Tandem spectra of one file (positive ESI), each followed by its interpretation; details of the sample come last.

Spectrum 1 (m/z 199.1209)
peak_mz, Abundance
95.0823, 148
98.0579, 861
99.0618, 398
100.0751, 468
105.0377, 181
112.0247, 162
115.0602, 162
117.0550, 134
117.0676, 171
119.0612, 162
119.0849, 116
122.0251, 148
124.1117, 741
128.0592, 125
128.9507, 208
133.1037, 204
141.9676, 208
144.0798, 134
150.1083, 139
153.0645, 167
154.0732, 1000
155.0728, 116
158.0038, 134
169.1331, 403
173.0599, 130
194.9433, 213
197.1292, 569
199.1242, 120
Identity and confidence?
No formula scored well. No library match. RT = 10.1 min

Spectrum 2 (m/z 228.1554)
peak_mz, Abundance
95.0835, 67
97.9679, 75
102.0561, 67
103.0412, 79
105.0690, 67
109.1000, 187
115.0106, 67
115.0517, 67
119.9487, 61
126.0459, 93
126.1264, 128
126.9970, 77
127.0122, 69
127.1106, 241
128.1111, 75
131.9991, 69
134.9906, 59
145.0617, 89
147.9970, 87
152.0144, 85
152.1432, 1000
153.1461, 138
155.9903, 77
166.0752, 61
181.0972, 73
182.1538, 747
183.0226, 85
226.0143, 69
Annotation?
Fragments with one fitting formula: 152.1432 C10H18N+. Tentative formulas, best first: C12H22NO3+ 0.35. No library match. RT = 9.0 min

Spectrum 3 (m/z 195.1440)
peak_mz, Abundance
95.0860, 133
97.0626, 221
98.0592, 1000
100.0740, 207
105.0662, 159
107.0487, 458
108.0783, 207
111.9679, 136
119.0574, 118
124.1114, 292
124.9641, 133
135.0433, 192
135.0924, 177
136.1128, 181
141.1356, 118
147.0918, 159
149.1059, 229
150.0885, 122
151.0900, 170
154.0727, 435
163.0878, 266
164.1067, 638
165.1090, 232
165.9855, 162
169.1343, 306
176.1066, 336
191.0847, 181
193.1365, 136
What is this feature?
No formula scored well. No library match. RT = 10.4 min

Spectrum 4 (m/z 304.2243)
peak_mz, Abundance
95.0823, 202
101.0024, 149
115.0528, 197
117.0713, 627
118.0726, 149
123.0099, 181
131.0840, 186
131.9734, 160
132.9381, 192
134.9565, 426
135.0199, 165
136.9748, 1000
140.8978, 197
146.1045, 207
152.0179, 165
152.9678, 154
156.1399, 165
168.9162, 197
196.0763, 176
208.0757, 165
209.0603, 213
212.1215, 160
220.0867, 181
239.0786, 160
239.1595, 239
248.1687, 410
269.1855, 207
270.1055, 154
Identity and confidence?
Ion formula probably C19H30NO2+. A better scan would help confirm this. Much of the strong signal is not assigned to this ion. RT = 9.6 min

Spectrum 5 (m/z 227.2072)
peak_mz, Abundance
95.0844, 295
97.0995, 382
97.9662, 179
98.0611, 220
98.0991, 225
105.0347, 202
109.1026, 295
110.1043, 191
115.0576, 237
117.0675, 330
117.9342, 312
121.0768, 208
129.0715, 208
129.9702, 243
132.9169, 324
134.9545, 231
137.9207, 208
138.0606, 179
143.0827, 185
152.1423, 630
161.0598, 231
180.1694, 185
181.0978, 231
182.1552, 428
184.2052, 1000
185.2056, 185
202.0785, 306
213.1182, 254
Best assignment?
No formula scored well. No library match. RT = 9.5 min

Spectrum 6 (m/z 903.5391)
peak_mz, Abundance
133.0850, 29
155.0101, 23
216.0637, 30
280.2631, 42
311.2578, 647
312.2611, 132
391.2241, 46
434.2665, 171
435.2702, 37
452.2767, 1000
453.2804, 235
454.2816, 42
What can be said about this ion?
Ion formula probably C42H85N2O14P2+. Class: Glycerophospholipids. RT = 9.9 min.
Peak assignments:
- 280.2631 = C18H34NO+

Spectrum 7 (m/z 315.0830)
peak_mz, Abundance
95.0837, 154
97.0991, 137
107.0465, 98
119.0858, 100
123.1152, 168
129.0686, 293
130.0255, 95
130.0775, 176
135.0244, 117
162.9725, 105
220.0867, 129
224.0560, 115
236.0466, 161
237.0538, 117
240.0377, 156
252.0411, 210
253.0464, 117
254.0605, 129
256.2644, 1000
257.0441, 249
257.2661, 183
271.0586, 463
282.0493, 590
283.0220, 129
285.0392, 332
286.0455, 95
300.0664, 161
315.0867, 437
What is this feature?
Ion formula probably C17H15O6+. RT = 9.1 min.
Ranked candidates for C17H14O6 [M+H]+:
- COc1ccc2c(c1OC)C(=O)c1cc(O)c(C)c(O)c1C2=O 0.11
- 9-hydroxy-3,5,8-trimethoxyphenanthrene-1,4-dione, COC1=CC(=O)c2cc(O)c3c(OC)ccc(OC)c3c2C1=O 0.04
- Rhynchotechol, COc1c(O)cc2c(c1OC)C(=O)c1c(ccc(C)c1O)C2=O 0.04
- not listed 0.81
Peak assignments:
- 119.0858 = C9H11+
- 129.0686 = C10H9+
- 237.0538 = C15H9O3+ (loss of C2H6O3)
- 253.0464 = C15H9O4+ (loss of C2H6O2)
- 257.0441 = C14H9O5+ (loss of C3H6O)
- 271.0586 = C15H11O5+ (loss of C2H4O)
- 285.0392 = C15H9O6+ (loss of C2H6)
- 315.0867 = C17H15O6+ (precursor)

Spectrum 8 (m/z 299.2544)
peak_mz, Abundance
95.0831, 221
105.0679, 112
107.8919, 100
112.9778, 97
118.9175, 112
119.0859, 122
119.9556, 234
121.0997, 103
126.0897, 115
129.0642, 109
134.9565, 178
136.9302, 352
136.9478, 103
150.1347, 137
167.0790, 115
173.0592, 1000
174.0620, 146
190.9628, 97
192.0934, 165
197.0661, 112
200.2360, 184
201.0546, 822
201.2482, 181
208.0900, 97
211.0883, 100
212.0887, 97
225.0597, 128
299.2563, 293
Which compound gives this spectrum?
Ion formula probably C18H35O3+. A better scan would help confirm this. Much of the strong signal is not assigned to this ion. RT = 9.9 min

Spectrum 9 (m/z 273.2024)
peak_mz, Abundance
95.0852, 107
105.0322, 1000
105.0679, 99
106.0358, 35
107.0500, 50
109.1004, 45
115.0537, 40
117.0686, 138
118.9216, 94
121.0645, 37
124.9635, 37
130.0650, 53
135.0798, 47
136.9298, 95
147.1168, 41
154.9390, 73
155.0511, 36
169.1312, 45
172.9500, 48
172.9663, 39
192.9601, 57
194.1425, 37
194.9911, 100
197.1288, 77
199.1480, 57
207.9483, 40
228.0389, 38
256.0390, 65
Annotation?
Tentative formulas, best first: C15H29O4+ 0.20. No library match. RT = 9.5 min

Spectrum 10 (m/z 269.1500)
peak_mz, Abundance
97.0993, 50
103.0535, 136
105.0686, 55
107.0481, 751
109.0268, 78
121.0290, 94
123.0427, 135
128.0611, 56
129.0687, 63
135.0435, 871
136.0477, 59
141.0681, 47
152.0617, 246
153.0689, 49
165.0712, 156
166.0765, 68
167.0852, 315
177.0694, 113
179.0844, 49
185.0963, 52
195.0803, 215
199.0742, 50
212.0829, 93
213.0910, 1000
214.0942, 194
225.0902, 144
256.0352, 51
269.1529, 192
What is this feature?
Ion formula probably C18H21O2+. A better scan would help confirm this. RT = 9.2 min.
Peak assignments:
- 97.0993 = C7H13+
- 103.0535 = C8H7+
- 105.0686 = C8H9+
- 107.0481 = C7H7O+
- 109.0268 = C6H5O2+
- 121.0290 = C7H5O2+
- 123.0427 = C7H7O2+
- 129.0687 = C10H9+
- 135.0435 = C8H7O2+
- 141.0681 = C11H9+
- 153.0689 = C12H9+
- 167.0852 = C13H11+
- 179.0844 = C14H11+ (loss of C4H10O2)
- 185.0963 = C13H13O+ (loss of C5H8O)
- 195.0803 = C14H11O+ (loss of C4H10O)
- 199.0742 = C13H11O2+ (loss of C5H10)
- 213.0910 = C14H13O2+ (loss of C4H8)
- 225.0902 = C15H13O2+ (loss of C3H8)
- 269.1529 = C18H21O2+ (precursor)

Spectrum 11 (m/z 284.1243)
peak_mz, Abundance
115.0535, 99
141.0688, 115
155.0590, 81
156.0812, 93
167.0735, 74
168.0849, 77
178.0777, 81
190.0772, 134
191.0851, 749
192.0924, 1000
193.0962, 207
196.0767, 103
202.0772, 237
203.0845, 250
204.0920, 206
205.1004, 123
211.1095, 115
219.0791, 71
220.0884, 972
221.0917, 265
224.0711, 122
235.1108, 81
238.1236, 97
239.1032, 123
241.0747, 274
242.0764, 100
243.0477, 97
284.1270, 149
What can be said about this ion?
Probably not a sample metabolite as such: calcium adduct ion, CaC11H25O4Na+. RT = 10.1 min

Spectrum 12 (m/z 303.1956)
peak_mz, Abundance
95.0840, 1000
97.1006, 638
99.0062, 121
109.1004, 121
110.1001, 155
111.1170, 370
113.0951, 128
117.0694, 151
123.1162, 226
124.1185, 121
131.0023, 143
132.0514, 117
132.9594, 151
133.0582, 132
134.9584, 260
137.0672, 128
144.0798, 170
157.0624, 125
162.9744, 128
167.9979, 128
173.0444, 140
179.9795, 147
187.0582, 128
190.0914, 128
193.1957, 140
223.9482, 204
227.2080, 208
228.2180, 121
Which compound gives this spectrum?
Fragments with one fitting formula: 111.1170 C8H15+, 97.1006 C7H13+. Tentative formulas, best first: C19H27O3+ 0.16. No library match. RT = 9.3 min

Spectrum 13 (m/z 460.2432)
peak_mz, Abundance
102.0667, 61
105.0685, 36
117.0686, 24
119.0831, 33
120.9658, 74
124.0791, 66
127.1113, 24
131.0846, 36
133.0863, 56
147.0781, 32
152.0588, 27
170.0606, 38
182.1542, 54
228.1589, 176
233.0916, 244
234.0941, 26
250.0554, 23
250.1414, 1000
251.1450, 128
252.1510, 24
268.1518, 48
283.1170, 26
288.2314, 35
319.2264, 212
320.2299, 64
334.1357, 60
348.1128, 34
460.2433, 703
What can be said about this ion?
Likely formula C20H40NO7P ([M+Na]+, ion C20H40NNaO7P+). RT = 9.0 min.
Peak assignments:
- 133.0863 = C6H13O3+
- 182.1542 = C11H20NO+
- 228.1589 = C12H22NO3+
- 460.2433 = C20H40NNaO7P+ (precursor)

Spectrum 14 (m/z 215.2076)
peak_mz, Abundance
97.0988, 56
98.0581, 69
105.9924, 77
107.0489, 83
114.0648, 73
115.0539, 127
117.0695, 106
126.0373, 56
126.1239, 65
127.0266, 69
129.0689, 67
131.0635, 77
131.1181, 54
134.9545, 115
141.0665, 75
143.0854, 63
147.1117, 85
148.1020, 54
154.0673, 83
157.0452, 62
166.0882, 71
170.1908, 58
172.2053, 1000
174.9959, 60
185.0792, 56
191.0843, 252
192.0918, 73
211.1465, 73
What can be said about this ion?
Fragments with one fitting formula: 97.0988 C7H13+. No formula scored well. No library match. RT = 9.4 min

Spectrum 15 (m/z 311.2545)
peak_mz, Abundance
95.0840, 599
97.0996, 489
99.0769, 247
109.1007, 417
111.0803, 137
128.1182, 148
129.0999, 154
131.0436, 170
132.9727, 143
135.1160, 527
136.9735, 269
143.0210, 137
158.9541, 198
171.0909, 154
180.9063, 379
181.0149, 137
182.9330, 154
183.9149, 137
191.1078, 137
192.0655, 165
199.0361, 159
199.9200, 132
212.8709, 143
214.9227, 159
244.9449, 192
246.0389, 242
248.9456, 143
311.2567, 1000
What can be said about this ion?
Fragments with one fitting formula: 97.0996 C7H13+. Tentative formulas, best first: C19H35O3+ 0.17. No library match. RT = 10.5 min

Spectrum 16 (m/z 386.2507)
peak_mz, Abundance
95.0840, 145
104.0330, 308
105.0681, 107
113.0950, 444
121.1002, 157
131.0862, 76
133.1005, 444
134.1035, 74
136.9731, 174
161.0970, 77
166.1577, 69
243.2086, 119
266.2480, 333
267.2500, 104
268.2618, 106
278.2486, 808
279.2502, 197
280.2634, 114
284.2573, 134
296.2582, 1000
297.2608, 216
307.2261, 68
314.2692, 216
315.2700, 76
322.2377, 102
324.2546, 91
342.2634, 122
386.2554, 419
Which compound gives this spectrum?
Likely formula C20H35NO6 ([M+H]+, ion C20H36NO6+). RT = 9.4 min.
Peak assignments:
- 95.0840 = C7H11+
- 104.0330 = C3H6NO3+
- 105.0681 = C8H9+
- 113.0950 = C7H13O+
- 121.1002 = C9H13+
- 131.0862 = C10H11+
- 133.1005 = C10H13+
- 161.0970 = C11H13O+
- 166.1577 = C11H20N+
- 243.2086 = C18H27+
- 266.2480 = C17H32NO+
- 268.2618 = C17H34NO+
- 278.2486 = C18H32NO+
- 280.2634 = C18H34NO+
- 284.2573 = C17H34NO2+
- 296.2582 = C18H34NO2+ (loss of C2H2O4)
- 307.2261 = C19H31O3+ (loss of CH5NO3)
- 314.2692 = C18H36NO3+ (loss of C2O3)
- 322.2377 = C19H32NO3+ (loss of CH2O2 + H2O)
- 324.2546 = C19H34NO3+ (loss of CH2O3)
- 342.2634 = C19H36NO4+ (loss of CO2)
- 386.2554 = C20H36NO6+ (precursor)

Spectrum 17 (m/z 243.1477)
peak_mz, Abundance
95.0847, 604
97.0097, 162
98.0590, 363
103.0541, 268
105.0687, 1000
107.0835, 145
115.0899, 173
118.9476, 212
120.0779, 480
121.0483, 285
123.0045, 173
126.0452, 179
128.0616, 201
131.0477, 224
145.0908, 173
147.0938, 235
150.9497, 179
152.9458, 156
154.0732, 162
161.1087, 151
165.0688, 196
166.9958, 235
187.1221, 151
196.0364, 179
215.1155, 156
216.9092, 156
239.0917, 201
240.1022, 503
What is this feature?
Ion formula probably C15H19N2O+. Much of the strong signal is not assigned to this ion. RT = 9.3 min

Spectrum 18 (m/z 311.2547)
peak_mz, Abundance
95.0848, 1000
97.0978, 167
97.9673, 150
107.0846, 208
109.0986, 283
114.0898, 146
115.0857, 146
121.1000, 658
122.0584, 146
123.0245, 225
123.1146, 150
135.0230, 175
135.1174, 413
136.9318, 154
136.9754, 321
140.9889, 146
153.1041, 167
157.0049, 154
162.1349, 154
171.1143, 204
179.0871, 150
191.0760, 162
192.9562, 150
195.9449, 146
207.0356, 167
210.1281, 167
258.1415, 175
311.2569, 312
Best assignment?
Ion formula probably C19H35O3+. A better scan would help confirm this. Much of the strong signal is not assigned to this ion. RT = 9.6 min

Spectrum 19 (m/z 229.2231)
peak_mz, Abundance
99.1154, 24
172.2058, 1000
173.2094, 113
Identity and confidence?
Ion formula probably C13H29N2O+. A better scan would help confirm this. RT = 9.7 min.
Ranked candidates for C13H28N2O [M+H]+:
- 2-amino-N-undecylacetamide, CCCCCCCCCCCNC(=O)CN 0.31
- not listed 0.69
Peak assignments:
- 172.2058 = C11H26N+ (loss of C2H3NO)

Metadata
Organism: Photorhabdus or Xenorhabdus
Instrument: impact
Preparation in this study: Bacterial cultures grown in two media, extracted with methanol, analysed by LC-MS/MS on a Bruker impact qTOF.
Material: bacterial culture extract
Extract: methanol
Method: Bruker impact qTOF LC-MS/MS
Data set: PhotoXeno Thai screen
